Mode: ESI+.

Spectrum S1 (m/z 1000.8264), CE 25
79.055[1295] [C6H7+]
81.070[1795] [C6H9+]
83.086[644] [C6H11+]
88.113[3250] [C5H14N+]
91.054[1420] [C7H7+]
93.070[1263] [C7H9+]
95.086[1304] [C7H11+]
102.128[10000] [C6H16N+]
105.070[794] [C8H9+]
107.085[1066] [C8H11+]
109.101[1391] [C8H13+]
119.086[842] [C9H11+]
121.102[916] [C9H13+]
122.081[2530] [C4H12NO3+]
123.055[863]
131.086[797] [C10H11+]
133.101[705] [C10H13+]
135.116[746] [C10H15+]
149.132[679] [C11H17+]
159.117[629] [C12H15+]
184.073[809] [C10H11NNaO+]
250.177[1153]
351.227[1261]
352.234[592]
649.518[1566]
650.524[2673] [C41H71NaO4+•]
652.528[944] [C40H71NNaO4+]
661.610[725] [C41H82NaO4+]
671.501[4114] [C43H68NaO4+]
672.505[6772]
696.505[598]
717.485[1127]
718.486[2792]
899.484[597]
993.806[581]
Annotation: Best ion formula, uncertain: C63H111NNaO6+. Another ion of the same compound would help confirm this. Estimated probability 0.66. RT = 939 s

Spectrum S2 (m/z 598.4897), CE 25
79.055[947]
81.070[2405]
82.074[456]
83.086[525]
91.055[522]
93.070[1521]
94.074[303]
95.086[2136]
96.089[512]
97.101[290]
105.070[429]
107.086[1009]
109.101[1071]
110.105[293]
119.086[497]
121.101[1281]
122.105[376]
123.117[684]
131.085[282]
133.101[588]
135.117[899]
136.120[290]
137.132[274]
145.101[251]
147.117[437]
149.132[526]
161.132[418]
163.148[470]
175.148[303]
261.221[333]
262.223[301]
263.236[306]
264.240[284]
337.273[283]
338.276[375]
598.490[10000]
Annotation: Fragments with one fitting formula: 163.148 C12H19+, 161.132 C12H17+, 149.132 C11H17+, 147.117 C11H15+, 145.101 C11H13+, 137.132 C10H17+, 135.117 C10H15+, 133.101 C10H13+, 131.085 C10H11+, 123.117 C9H15+, 121.101 C9H13+, 119.086 C9H11+, 109.101 C8H13+, 107.086 C8H11+, 105.070 C8H9+, 97.101 C7H13+, 95.086 C7H11+, 93.070 C7H9+, 91.055 C7H7+, 83.086 C6H11+, 81.070 C6H9+, 79.055 C6H7+. Possible markers: 91.055 (benzyl or tropylium). RT = 932 s

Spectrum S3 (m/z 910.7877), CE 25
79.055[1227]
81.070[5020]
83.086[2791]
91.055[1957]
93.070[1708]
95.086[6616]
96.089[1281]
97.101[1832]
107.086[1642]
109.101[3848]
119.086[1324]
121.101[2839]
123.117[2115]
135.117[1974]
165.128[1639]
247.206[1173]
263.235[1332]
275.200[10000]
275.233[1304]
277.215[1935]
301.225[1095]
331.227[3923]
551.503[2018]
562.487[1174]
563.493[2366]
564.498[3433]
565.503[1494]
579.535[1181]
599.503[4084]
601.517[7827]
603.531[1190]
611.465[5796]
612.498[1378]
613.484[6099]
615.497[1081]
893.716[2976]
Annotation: Fragments with one fitting formula: 165.128 C11H17O+, 135.117 C10H15+, 123.117 C9H15+, 121.101 C9H13+, 119.086 C9H11+, 109.101 C8H13+, 107.086 C8H11+, 97.101 C7H13+, 95.086 C7H11+, 93.070 C7H9+, 91.055 C7H7+, 83.086 C6H11+, 81.070 C6H9+, 79.055 C6H7+. Possible markers: 91.055 (benzyl or tropylium). RT = 940 s

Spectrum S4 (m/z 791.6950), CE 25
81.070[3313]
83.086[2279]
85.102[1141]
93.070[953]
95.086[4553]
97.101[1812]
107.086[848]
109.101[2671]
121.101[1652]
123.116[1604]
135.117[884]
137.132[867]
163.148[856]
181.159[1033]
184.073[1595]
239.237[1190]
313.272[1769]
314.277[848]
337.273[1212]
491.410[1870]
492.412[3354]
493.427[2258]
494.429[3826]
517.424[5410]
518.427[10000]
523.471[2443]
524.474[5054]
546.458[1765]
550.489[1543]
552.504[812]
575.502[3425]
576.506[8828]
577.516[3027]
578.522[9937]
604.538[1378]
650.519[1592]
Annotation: Best ion formula, uncertain: C49H92NO6+. The selected precursor is its M+1 isotope peak. RT = 934 s

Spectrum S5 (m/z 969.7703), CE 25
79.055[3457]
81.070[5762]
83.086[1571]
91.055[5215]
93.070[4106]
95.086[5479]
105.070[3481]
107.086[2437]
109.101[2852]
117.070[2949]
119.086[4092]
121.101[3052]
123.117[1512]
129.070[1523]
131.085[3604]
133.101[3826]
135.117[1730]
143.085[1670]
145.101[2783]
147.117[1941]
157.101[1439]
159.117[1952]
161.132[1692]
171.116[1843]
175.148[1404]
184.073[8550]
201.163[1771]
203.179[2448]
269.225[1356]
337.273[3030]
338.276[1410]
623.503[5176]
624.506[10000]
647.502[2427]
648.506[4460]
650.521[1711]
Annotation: Fragments with one fitting formula: 159.117 C12H15+, 157.101 C12H13+, 147.117 C11H15+, 145.101 C11H13+, 143.085 C11H11+, 135.117 C10H15+, 133.101 C10H13+, 131.085 C10H11+, 129.070 C10H9+, 123.117 C9H15+, 121.101 C9H13+, 119.086 C9H11+, 117.070 C9H9+, 109.101 C8H13+, 107.086 C8H11+, 105.070 C8H9+, 95.086 C7H11+, 93.070 C7H9+, 91.055 C7H7+, 83.086 C6H11+, 81.070 C6H9+, 79.055 C6H7+. Possible markers: 91.055 (benzyl or tropylium). RT = 933 s

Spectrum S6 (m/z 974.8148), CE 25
81.070[3183] [C6H9+]
95.086[3798] [C7H11+]
102.128[3413]
107.086[3399] [C8H11+]
109.101[3863] [C8H13+]
118.017[3218]
166.866[3506]
301.233[10000]
627.518[4185] [C44H67O2+]
Annotation: Best ion formula, uncertain: C63H108NO6+. Class: Glycerolipids. Estimated probability 0.81. RT = 942 s

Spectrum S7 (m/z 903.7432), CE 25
79.055[654] [C6H7+]
81.070[2300] [C6H9+]
83.086[720] [C6H11+]
93.070[863] [C7H9+]
95.086[2448] [C7H11+]
102.128[788]
105.070[670] [C8H9+]
107.086[717] [C8H11+]
109.101[1362] [C8H13+]
119.086[961] [C9H11+]
121.101[1248] [C9H13+]
123.117[978] [C9H15+]
131.085[701] [C10H11+]
133.101[1125] [C10H13+]
135.117[877] [C10H15+]
145.101[682] [C11H13+]
147.117[770] [C11H15+]
161.132[768] [C12H17+]
171.116[698] [C13H15+]
175.148[1036] [C13H19+]
185.132[678] [C14H17+]
189.163[1273] [C14H21+]
201.163[682] [C15H21+]
203.179[2323] [C15H23+]
245.226[760] [C18H29+]
259.241[942]
263.236[834] [C18H31O+]
269.226[3032] [C20H29+]
285.221[1381] [C20H29O+]
287.236[6123] [C20H31O+]
337.273[4136] [C21H37O3+]
549.465[1675] [C38H61O2+]
599.503[3630] [C39H67O4+]
623.503[3181] [C41H67O4+]
885.732[980] [C59H97O5+]
903.742[10000] [C59H99O6+ (precursor)]
Annotation: Likely formula C59H98O6 ([M+H]+, ion C59H99O6+). Class: Glycerolipids. Estimated probability 0.86. RT = 944 s

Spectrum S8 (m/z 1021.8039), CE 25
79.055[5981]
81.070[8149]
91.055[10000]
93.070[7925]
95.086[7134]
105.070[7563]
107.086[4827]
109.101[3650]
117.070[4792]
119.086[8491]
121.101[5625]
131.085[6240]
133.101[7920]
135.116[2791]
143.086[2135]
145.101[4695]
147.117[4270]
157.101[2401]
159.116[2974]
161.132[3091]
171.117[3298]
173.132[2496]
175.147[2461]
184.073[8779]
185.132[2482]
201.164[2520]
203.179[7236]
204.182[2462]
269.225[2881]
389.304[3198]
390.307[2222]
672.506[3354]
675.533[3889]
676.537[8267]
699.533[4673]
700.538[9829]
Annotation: Fragments with one fitting formula: 173.132 C13H17+, 171.117 C13H15+, 161.132 C12H17+, 159.116 C12H15+, 157.101 C12H13+, 147.117 C11H15+, 145.101 C11H13+, 143.086 C11H11+, 135.116 C10H15+, 133.101 C10H13+, 131.085 C10H11+, 121.101 C9H13+, 119.086 C9H11+, 117.070 C9H9+, 109.101 C8H13+, 107.086 C8H11+, 105.070 C8H9+, 95.086 C7H11+, 93.070 C7H9+, 91.055 C7H7+, 81.070 C6H9+, 79.055 C6H7+. Possible markers: 91.055 (benzyl or tropylium). RT = 936 s

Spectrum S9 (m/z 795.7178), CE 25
81.070[2869] [C6H9+]
82.074[1011]
83.086[1449] [C6H11+]
84.089[536]
85.102[1265] [C6H13+]
95.086[3872] [C7H11+]
96.089[1716]
97.101[843] [C7H13+]
109.101[2500] [C8H13+]
110.105[1105]
121.101[707] [C9H13+]
123.117[1405] [C9H15+]
124.120[860]
183.174[1357] [C12H23O+]
184.177[1326]
197.080[1067]
239.237[584] [C16H31O+]
240.239[567]
263.236[773]
264.240[1097]
495.438[2015]
496.443[6079]
497.447[9087]
498.450[5933]
519.438[1180] [C28H59N2O6+]
520.444[5903]
521.446[10000] [C32H59NO4+•]
522.449[8340]
548.471[553]
549.478[996]
550.482[917] [C34H64NO4+]
575.508[615]
576.506[3479]
577.509[8267] [C36H67NO4+•]
578.512[9692]
580.524[643]
Annotation: Best ion formula, uncertain: C48H95N2O6+. Another ion of the same compound would help confirm this. Estimated probability 0.88. RT = 944 s

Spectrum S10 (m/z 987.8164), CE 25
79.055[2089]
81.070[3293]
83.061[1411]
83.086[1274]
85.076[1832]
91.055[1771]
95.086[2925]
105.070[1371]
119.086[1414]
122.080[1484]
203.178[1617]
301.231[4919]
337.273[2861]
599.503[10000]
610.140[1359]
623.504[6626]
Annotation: Fragments with one fitting formula: 119.086 C9H11+, 105.070 C8H9+, 95.086 C7H11+, 91.055 C7H7+, 85.076 C4H9N2+, 83.086 C6H11+, 83.061 C4H7N2+, 81.070 C6H9+, 79.055 C6H7+. Possible markers: 91.055 (benzyl or tropylium). RT = 943 s

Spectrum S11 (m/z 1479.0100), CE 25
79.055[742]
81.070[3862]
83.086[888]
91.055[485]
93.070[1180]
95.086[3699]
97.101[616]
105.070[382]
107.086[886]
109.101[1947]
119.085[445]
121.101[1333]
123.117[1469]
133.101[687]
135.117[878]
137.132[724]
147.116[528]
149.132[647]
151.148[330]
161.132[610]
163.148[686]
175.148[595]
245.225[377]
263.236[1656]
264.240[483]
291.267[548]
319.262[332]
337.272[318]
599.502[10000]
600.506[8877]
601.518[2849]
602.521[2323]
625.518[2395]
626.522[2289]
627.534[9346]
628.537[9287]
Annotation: Best ion formula, uncertain: C83H147O17P2+. The selected precursor is its M+1 isotope peak. RT = 935 s

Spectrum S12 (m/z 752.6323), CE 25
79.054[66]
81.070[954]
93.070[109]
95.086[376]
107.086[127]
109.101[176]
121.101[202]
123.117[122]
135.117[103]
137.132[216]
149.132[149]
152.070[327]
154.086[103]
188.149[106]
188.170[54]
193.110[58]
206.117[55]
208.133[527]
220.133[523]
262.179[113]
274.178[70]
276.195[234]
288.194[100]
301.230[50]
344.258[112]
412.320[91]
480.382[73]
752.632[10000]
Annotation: Fragments with one fitting formula: 149.132 C11H17+, 137.132 C10H17+, 135.117 C10H15+, 123.117 C9H15+, 121.101 C9H13+, 109.101 C8H13+, 107.086 C8H11+, 95.086 C7H11+, 93.070 C7H9+, 81.070 C6H9+, 79.054 C6H7+. RT = 937 s

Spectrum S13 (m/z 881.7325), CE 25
79.055[1730] [C6H7+]
81.070[6489] [C6H9+]
83.086[3142] [C6H11+]
85.101[1644] [C6H13+]
91.054[1904] [C7H7+]
93.070[2712] [C7H9+]
95.086[6816] [C7H11+]
97.102[1952] [C7H13+]
105.070[1743] [C8H9+]
107.086[2881] [C8H11+]
109.101[5024] [C8H13+]
119.085[1823] [C9H11+]
121.101[3372] [C9H13+]
123.117[3367] [C9H15+]
131.085[1573] [C10H11+]
133.101[1896] [C10H13+]
135.117[3423] [C10H15+]
137.132[1519] [C10H17+]
145.101[1393] [C11H13+]
147.117[1305] [C11H15+]
149.132[2363] [C11H17+]
161.132[1427] [C12H17+]
163.148[1390] [C12H19+]
175.148[1138] [C13H19+]
197.081[10000] [C10H13O4+]
198.084[1664]
313.273[1503] [C19H37O3+]
535.471[5283]
536.475[8691]
575.502[3196]
576.505[5532] [C39H64N2O+•]
578.520[1647] [C39H66N2O+•]
599.502[1406]
608.471[2341] [C39H62NO4+]
610.489[1144]
622.491[1318] [C36H66N2O6+•]
Annotation: Best ion formula, uncertain: C55H97N2O6+. Another ion of the same compound would help confirm this. Estimated probability 0.89. RT = 942 s

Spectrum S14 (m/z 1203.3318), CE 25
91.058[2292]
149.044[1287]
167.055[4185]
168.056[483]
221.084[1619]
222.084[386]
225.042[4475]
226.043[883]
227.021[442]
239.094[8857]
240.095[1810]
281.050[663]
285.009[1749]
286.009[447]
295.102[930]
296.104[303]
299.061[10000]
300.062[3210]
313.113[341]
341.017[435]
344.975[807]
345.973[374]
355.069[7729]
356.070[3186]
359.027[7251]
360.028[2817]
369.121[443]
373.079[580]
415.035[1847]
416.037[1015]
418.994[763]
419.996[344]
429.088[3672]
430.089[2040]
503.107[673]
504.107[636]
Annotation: Reads as siloxane background ion. Estimated probability 0.95. RT = 936 s

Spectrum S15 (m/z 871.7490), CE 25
79.055[2998] [C6H7+]
81.070[9614] [C6H9+]
83.086[4148] [C6H11+]
91.054[3367] [C7H7+]
93.070[3640] [C7H9+]
95.086[9834] [C7H11+]
96.089[2512]
97.101[2810] [C7H13+]
105.070[2496] [C8H9+]
107.086[2881] [C8H11+]
109.101[6079] [C8H13+]
119.085[2798] [C9H11+]
121.101[4897] [C9H13+]
123.117[4036] [C9H15+]
133.101[2527] [C10H13+]
135.117[3396] [C10H15+]
339.285[2505]
548.475[4407]
549.478[7524] [C34H63NO4+•]
550.482[6450] [C34H64NO4+]
551.492[2783]
571.465[4419]
572.472[7280]
573.481[7969]
574.486[9756] [C36H64NO4+]
575.497[3154]
576.502[5483] [C36H66NO4+]
577.508[4285] [C36H67NO4+•]
578.512[3911]
597.479[4287] [C38H63NO4+•]
598.485[4863] [C38H64NO4+]
600.505[3572]
601.515[6626] [C34H69N2O6+]
602.520[10000]
603.524[5381] [C38H69NO4+•]
604.529[4907] [C38H70NO4+]
Annotation: Ion formula C54H99N2O6+; adduct and structure open. Another ion of the same compound would help confirm this. Estimated probability 0.94. RT = 944 s

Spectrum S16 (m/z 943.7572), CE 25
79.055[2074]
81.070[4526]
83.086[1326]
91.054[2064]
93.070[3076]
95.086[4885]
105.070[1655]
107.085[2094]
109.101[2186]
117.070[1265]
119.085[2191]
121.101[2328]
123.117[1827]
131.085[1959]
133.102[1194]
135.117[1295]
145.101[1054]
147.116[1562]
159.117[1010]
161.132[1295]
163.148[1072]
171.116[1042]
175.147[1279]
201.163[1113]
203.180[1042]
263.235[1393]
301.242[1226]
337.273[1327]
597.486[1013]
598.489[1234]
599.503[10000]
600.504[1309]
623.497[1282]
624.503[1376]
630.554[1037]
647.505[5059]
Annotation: Best ion formula, uncertain: C61H100NO6+. The spectrum may be mixed. RT = 933 s

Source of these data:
Species: Mus musculus
Acquired on: Thermo Q Exactive Plus Orbitrap
Material: liver
Method: positive mode, reversed phase C18
Genotype: wild type
Treatment: 24 h fasting, no NAC
Run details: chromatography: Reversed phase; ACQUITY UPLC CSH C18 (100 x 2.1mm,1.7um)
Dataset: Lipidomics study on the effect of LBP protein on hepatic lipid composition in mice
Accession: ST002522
